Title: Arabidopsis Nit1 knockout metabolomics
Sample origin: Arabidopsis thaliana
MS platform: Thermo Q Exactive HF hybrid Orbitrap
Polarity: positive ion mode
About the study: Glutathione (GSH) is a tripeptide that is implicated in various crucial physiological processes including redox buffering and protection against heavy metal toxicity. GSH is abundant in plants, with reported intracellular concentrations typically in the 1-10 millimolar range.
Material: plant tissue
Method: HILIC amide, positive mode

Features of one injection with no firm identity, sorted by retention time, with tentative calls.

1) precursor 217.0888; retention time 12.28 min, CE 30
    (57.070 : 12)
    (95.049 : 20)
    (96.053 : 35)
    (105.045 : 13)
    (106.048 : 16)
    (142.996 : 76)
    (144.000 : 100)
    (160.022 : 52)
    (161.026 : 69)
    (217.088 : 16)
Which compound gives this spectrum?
Probably not a sample metabolite as such: magnesium adduct ion, MgC4H16N3O4Na+. Estimated probability 0.55.

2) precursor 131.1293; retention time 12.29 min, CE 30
    (60.056 : 52)
    (72.081 : 100) C4H10N+ (loss of CH5N3)
    (77.883 : 12)
    (85.048 : 21)
    (114.103 : 16) C5H12N3+ (loss of NH3)
    (131.129 : 12) precursor
Best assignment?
Likely Agmatine, N=C(N)NCCCCN or a close isomer (C5H14N4, [M+H]+). Likely class: Organonitrogen compounds. Estimated probability 0.85.
Ranked candidates for C5H14N4 [M+H]+: Agmatine, N=C(N)NCCCCN: 46%; none of these: 54%

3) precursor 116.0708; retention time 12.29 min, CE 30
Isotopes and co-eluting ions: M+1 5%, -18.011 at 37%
    (52.015 : 2)
    (70.065 : 100) C4H8N+ (loss of CH2O2)
    (116.071 : 25) precursor
What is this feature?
Ion C5H10NO2+, likely [M+H]+ of C5H9NO2; structure open. Likely class: Carboxylic acids and derivatives. This scan alone may not settle the call. Estimated probability 0.73.
Ranked candidates for C5H9NO2 [M+H]+: Proline, O=C(O)C1CCCN1: 32%; none of these: 68%

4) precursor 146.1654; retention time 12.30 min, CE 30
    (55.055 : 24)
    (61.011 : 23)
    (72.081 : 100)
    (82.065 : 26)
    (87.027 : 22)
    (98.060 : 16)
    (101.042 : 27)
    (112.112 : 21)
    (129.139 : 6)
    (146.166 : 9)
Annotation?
[M+H]+ of C7H19N3; best candidate, uncertain: spermidine, NCCCCNCCCN. The spectrum may be mixed.

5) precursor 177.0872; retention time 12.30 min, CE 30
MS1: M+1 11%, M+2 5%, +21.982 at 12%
    (56.050 : 4) C3H6N+
    (88.040 : 8) C3H6NO2+ (loss of C3H7NO2)
    (102.055 : 37) C4H8NO2+ (loss of C2H5NO2)
    (114.055 : 4)
    (131.082 : 40) C5H11N2O2+ (loss of CH2O2)
    (132.066 : 58) C5H10NO3+ (loss of CH3NO)
    (134.045 : 12) C4H8NO4+ (loss of C2H5N)
    (159.077 : 37) C6H11N2O3+ (loss of H2O)
    (160.061 : 100) C6H10NO4+ (loss of NH3)
    (177.087 : 82) precursor
Best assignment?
[M+H]+ of C6H12N2O4, probably 2-[2-aminoethyl(carboxymethyl)amino]acetic acid, NCCN(CC(=O)O)CC(=O)O. Likely class: Carboxylic acids and derivatives. Estimated probability 0.71.
Ranked candidates for C6H12N2O4 [M+H]+: 2-[2-aminoethyl(carboxymethyl)amino]acetic acid, NCCN(CC(=O)O)CC(=O)O: 71%; Ethylenediaminediacetic acid, O=C(O)CNCCNCC(=O)O: 4%; none of these: 25%

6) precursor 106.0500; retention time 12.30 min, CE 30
    (60.045 : 100) C2H6NO+ (loss of CH2O2)
    (64.928 : 19)
    (70.065 : 4)
    (88.039 : 20) C3H6NO2+ (loss of H2O)
Best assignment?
[M+H]+ of C3H7NO3; best candidate, uncertain: SERINE, NC(CO)C(=O)O. Likely class: Carboxylic acids and derivatives. Estimated probability 0.62.
Ranked candidates for C3H7NO3 [M+H]+: SERINE, NC(CO)C(=O)O: 62%; none of these: 38%

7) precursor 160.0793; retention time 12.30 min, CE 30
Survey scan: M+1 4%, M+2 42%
    (53.039 : 26) C4H5+
    (65.006 : 18) CH5OS+ (loss of C6H9N)
    (67.054 : 25) C5H7+ (loss of C2H7NOS)
    (69.070 : 30) C5H9+ (loss of C2H5NOS)
    (72.081 : 50) C4H10N+ (loss of C3H4OS)
    (95.049 : 100) C6H7O+ (loss of CH7NS)
    (96.081 : 90) C6H10N+ (loss of CH4OS)
    (105.045 : 41)
    (142.996 : 66)
    (160.079 : 70) precursor
Identity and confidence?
[M+H]+ of C7H13NOS; best candidate, uncertain: 6-methylsulfinylhexanenitrile, C[S+]([O-])CCCCCC#N. Estimated probability 0.51.
Ranked candidates for C7H13NOS [M+H]+: 6-methylsulfinylhexanenitrile, C[S+]([O-])CCCCCC#N: 51%; 6-(methylthio)hexanenitrile oxide, CSCCCCCC#[N+][O-]: 7%; none of these: 42%

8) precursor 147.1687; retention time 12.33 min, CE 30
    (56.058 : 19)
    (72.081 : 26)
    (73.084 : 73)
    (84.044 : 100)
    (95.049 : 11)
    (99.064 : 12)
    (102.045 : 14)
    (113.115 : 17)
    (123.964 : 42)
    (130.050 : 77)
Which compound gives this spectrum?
The ion is C7H20N3+. What was isolated is the M+1 isotope of that ion. The spectrum may be mixed.

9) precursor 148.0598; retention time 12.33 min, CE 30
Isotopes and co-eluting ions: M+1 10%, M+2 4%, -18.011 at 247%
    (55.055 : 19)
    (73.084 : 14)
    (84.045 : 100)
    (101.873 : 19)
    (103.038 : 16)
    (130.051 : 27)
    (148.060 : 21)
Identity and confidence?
Neutral losses: CH3NO to 103.038, CH2O2 + H2O to 84.045. Low-mass fragments fit 84.045 C4H6NO+. Commonly read as 84.045 (glutamate or glutamine fragment), though other structures fit.

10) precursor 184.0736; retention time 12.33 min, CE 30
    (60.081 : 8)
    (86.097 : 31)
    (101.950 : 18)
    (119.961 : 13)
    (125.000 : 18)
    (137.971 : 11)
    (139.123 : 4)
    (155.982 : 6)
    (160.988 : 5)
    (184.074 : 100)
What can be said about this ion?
Phosphocholine, C[N+](C)(C)CCOP(=O)([O-])O; C5H15NO4P, [M]+. No standard was run.

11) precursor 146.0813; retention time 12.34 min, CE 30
    (55.055 : 22) C4H7+ (loss of C2H5NO3)
    (58.066 : 6) C3H8N+ (loss of C3H4O3)
    (61.011 : 22)
    (72.081 : 100) C4H10N+ (loss of C2H2O3)
    (82.065 : 22) C5H8N+ (loss of CH2O2 + H2O)
    (87.026 : 10)
    (98.060 : 9) C5H8NO+ (loss of CH4O2)
    (101.042 : 21)
    (112.112 : 25)
    (129.139 : 8)
Identity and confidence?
Ion C6H12NO3+, likely [M+H]+ of C6H11NO3; structure open. Likely class: Carboxylic acids and derivatives. Estimated probability 0.88. The spectrum may be mixed.
Ranked candidates for C6H11NO3 [M+H]+: 2-formamido-3-methylbutanoic acid, CC(C)C(NC=O)C(=O)O: 7%; 3-amino-4-methyl-2-oxopentanoic acid, CC(C)C(N)C(=O)C(=O)O: 5%; N-Isobutyrylglycine, CC(C)C(=O)NCC(=O)O: 4%; none of these: 84%

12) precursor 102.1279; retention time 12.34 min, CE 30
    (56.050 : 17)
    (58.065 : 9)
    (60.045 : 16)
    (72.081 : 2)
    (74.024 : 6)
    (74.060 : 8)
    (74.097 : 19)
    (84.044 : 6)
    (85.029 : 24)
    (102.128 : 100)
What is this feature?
The ion is C6H16N+. The spectrum may be mixed.

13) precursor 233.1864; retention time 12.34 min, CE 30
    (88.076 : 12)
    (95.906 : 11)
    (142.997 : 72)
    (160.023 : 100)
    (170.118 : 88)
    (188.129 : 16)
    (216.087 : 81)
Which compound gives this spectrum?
Best ion formula, uncertain: C11H25N2O3+. Much of the strong signal is not assigned to this ion. The spectrum may be mixed.

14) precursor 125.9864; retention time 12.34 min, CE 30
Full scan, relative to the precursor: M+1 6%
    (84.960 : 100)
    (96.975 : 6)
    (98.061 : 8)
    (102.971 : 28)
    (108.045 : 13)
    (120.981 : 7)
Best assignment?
Probably not a sample metabolite as such: calcium adduct ion, CaC3H4NO2+. Estimated probability 0.65.

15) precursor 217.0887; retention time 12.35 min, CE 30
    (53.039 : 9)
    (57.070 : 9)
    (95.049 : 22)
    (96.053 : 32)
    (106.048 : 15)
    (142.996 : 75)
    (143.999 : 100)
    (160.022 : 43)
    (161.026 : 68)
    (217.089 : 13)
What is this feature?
Probably not a sample metabolite as such: magnesium adduct ion, MgC4H16N3O4Na+. Estimated probability 0.55.

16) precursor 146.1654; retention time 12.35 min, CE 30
    (55.055 : 26) C4H7+ (loss of C3H13N3)
    (61.011 : 22)
    (72.081 : 100) C4H10N+ (loss of C3H10N2)
    (82.065 : 24)
    (87.026 : 10)
    (98.060 : 7)
    (101.042 : 22)
    (112.113 : 25)
    (129.139 : 10) C7H17N2+ (loss of NH3)
    (146.165 : 10) precursor
Identity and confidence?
[M+H]+ of C7H19N3, probably spermidine, NCCCCNCCCN. Likely class: Organonitrogen compounds. Estimated probability 0.70. The spectrum may be mixed.
Ranked candidates for C7H19N3 [M+H]+: spermidine, NCCCCNCCCN: 70%; none of these: 30%

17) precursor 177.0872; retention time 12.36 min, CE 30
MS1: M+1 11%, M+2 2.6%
    (56.050 : 9) C3H6N+
    (88.039 : 4) C3H6NO2+ (loss of C3H7NO2)
    (102.055 : 33) C4H8NO2+ (loss of C2H5NO2)
    (114.055 : 4) C5H8NO2+ (loss of CH5NO2)
    (131.082 : 43) C5H11N2O2+ (loss of CH2O2)
    (132.066 : 52) C5H10NO3+ (loss of CH3NO)
    (134.045 : 10) C4H8NO4+ (loss of C2H5N)
    (159.077 : 27) C6H11N2O3+ (loss of H2O)
    (160.061 : 100) C6H10NO4+ (loss of NH3)
    (177.087 : 75) precursor
Annotation?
[M+H]+ of C6H12N2O4, probably 2-[2-aminoethyl(carboxymethyl)amino]acetic acid, NCCN(CC(=O)O)CC(=O)O. Likely class: Carboxylic acids and derivatives. Estimated probability 0.71.
Ranked candidates for C6H12N2O4 [M+H]+: 2-[2-aminoethyl(carboxymethyl)amino]acetic acid, NCCN(CC(=O)O)CC(=O)O: 71%; Ethylenediaminediacetic acid, O=C(O)CNCCNCC(=O)O: 4%; none of these: 25%

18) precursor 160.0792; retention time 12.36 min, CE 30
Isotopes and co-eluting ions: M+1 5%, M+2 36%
    (53.039 : 20) C4H5+
    (65.006 : 22) CH5OS+ (loss of C6H9N)
    (67.054 : 29) C5H7+ (loss of C2H7NOS)
    (69.070 : 32) C5H9+ (loss of C2H5NOS)
    (72.081 : 55) C4H10N+ (loss of C3H4OS)
    (95.049 : 100) C6H7O+ (loss of CH7NS)
    (96.081 : 86) C6H10N+ (loss of CH4OS)
    (105.045 : 40)
    (142.996 : 69)
    (160.079 : 77) precursor
Which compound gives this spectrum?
[M+H]+ of C7H13NOS; best candidate, uncertain: 6-methylsulfinylhexanenitrile, C[S+]([O-])CCCCCC#N. Estimated probability 0.51.
Ranked candidates for C7H13NOS [M+H]+: 6-methylsulfinylhexanenitrile, C[S+]([O-])CCCCCC#N: 51%; 6-(methylthio)hexanenitrile oxide, CSCCCCCC#[N+][O-]: 7%; none of these: 42%

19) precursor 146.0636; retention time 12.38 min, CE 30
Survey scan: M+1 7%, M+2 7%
    (55.055 : 22) C4H7+ (loss of C2H5NOS)
    (61.011 : 28) C2H5S+ (loss of C4H7NO)
    (72.081 : 100) C4H10N+ (loss of C2H2OS)
    (82.065 : 30) C5H8N+ (loss of CH4OS)
    (87.026 : 20) C4H7S+ (loss of C2H5NO)
    (98.060 : 9) C5H8NO+ (loss of CH4S)
    (101.042 : 27) C5H9S+ (loss of CH3NO)
    (112.112 : 35)
    (129.139 : 23)
    (146.064 : 38) precursor
Best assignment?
Ion C6H12NOS+, likely [M+H]+ of C6H11NOS; structure open. Likely class: Sulfoxides. Estimated probability 0.81.
Ranked candidates for C6H11NOS [M+H]+: 5-methylsulfinylpentyl nitrile, C[S+]([O-])CCCCC#N: 54%; none of these: 46%

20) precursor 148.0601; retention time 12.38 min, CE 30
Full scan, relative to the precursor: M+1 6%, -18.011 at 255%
    (84.044 : 100) C4H6NO+ (loss of CH2O2 + H2O)
    (98.060 : 19)
    (102.055 : 28) C4H8NO2+ (loss of CH2O2)
    (148.059 : 24) precursor
Best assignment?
[M+H]+ of C5H9NO4, probably glutamic acid, NC(CCC(=O)O)C(=O)O. Likely class: Carboxylic acids and derivatives. This scan alone may not settle the call. Estimated probability 0.87.
Ranked candidates for C5H9NO4 [M+H]+: glutamic acid, NC(CCC(=O)O)C(=O)O: 87%; none of these: 13%

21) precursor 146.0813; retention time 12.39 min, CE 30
    (55.055 : 33) C4H7+ (loss of C2H5NO3)
    (61.011 : 23)
    (65.006 : 11)
    (72.081 : 100) C4H10N+ (loss of C2H2O3)
    (82.065 : 19) C5H8N+ (loss of CH2O2 + H2O)
    (87.026 : 16)
    (98.060 : 16) C5H8NO+ (loss of CH4O2)
    (101.042 : 24)
    (112.112 : 24)
    (129.139 : 14)
Annotation?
Ion C6H12NO3+, likely [M+H]+ of C6H11NO3; structure open. Likely class: Carboxylic acids and derivatives. This scan alone may not settle the call. Estimated probability 0.82. The spectrum may be mixed.
Ranked candidates for C6H11NO3 [M+H]+: 2-formamido-3-methylbutanoic acid, CC(C)C(NC=O)C(=O)O: 6%; 3-amino-4-methyl-2-oxopentanoic acid, CC(C)C(N)C(=O)C(=O)O: 4%; N-Isobutyrylglycine, CC(C)C(=O)NCC(=O)O: 4%; none of these: 86%

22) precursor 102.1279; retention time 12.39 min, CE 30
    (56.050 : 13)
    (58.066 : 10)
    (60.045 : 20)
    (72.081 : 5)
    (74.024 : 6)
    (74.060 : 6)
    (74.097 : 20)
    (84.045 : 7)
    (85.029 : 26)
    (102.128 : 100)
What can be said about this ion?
The ion is C6H16N+. The spectrum may be mixed.

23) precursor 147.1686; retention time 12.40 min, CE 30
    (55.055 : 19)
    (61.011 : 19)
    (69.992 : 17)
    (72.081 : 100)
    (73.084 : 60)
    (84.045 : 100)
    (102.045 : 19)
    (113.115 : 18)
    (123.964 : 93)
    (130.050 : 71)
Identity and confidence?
The ion is C7H20N3+. What was isolated is the M+1 isotope of that ion. The spectrum may be mixed.

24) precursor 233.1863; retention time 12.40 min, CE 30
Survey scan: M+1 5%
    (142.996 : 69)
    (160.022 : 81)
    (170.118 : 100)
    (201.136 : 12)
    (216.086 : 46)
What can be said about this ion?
Best ion formula, uncertain: C11H25N2O3+. Much of the strong signal is not assigned to this ion.

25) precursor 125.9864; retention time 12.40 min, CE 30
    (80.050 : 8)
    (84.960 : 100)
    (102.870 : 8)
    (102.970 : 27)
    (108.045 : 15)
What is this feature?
Probably not a sample metabolite as such: calcium adduct ion, CaC3H4NO2+. Estimated probability 0.65.

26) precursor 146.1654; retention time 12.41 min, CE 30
    (55.055 : 10) C4H7+ (loss of C3H13N3)
    (61.011 : 29)
    (72.081 : 100) C4H10N+ (loss of C3H10N2)
    (81.033 : 9)
    (82.065 : 32)
    (87.026 : 12)
    (98.060 : 13)
    (101.042 : 14)
    (112.112 : 14)
    (129.139 : 12) C7H17N2+ (loss of NH3)
What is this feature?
[M+H]+ of C7H19N3; best candidate, uncertain: spermidine, NCCCCNCCCN. Likely class: Organonitrogen compounds. Estimated probability 0.69. The spectrum may be mixed.
Ranked candidates for C7H19N3 [M+H]+: spermidine, NCCCCNCCCN: 69%; none of these: 31%

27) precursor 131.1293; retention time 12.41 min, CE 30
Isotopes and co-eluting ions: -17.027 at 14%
    (60.056 : 37)
    (72.081 : 100) C4H10N+ (loss of CH5N3)
    (85.048 : 27)
    (114.102 : 16) C5H12N3+ (loss of NH3)
    (131.129 : 15) precursor
Which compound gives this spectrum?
Likely Agmatine, N=C(N)NCCCCN or a close isomer (C5H14N4, [M+H]+). Likely class: Organonitrogen compounds. Estimated probability 0.86.
Ranked candidates for C5H14N4 [M+H]+: Agmatine, N=C(N)NCCCCN: 47%; none of these: 53%

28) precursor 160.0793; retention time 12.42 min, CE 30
    (53.039 : 21) C4H5+
    (65.006 : 20) CH5OS+ (loss of C6H9N)
    (67.054 : 24) C5H7+ (loss of C2H7NOS)
    (69.070 : 24) C5H9+ (loss of C2H5NOS)
    (72.081 : 42) C4H10N+ (loss of C3H4OS)
    (95.049 : 100) C6H7O+ (loss of CH7NS)
    (96.081 : 79) C6H10N+ (loss of CH4OS)
    (105.045 : 42)
    (142.996 : 63)
    (160.079 : 62) precursor
Which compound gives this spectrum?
[M+H]+ of C7H13NOS; best candidate, uncertain: 6-methylsulfinylhexanenitrile, C[S+]([O-])CCCCCC#N. Estimated probability 0.51.
Ranked candidates for C7H13NOS [M+H]+: 6-methylsulfinylhexanenitrile, C[S+]([O-])CCCCCC#N: 51%; 6-(methylthio)hexanenitrile oxide, CSCCCCCC#[N+][O-]: 7%; none of these: 42%

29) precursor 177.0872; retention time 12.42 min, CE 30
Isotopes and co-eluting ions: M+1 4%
    (56.050 : 11) C3H6N+
    (88.039 : 10) C3H6NO2+ (loss of C3H7NO2)
    (102.055 : 38) C4H8NO2+ (loss of C2H5NO2)
    (114.055 : 5) C5H8NO2+ (loss of CH5NO2)
    (131.082 : 44) C5H11N2O2+ (loss of CH2O2)
    (132.066 : 53) C5H10NO3+ (loss of CH3NO)
    (134.045 : 16) C4H8NO4+ (loss of C2H5N)
    (159.077 : 30) C6H11N2O3+ (loss of H2O)
    (160.061 : 100) C6H10NO4+ (loss of NH3)
    (177.087 : 75) precursor
Best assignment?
[M+H]+ of C6H12N2O4, probably 2-[2-aminoethyl(carboxymethyl)amino]acetic acid, NCCN(CC(=O)O)CC(=O)O. Likely class: Carboxylic acids and derivatives. Estimated probability 0.71.
Ranked candidates for C6H12N2O4 [M+H]+: 2-[2-aminoethyl(carboxymethyl)amino]acetic acid, NCCN(CC(=O)O)CC(=O)O: 71%; Ethylenediaminediacetic acid, O=C(O)CNCCNCC(=O)O: 4%; none of these: 25%

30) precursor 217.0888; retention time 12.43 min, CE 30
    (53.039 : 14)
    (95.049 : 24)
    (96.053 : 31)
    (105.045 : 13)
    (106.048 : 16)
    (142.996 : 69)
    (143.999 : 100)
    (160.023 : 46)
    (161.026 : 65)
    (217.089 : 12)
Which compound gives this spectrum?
Probably not a sample metabolite as such: magnesium adduct ion, MgC4H16N3O4Na+. Estimated probability 0.55.
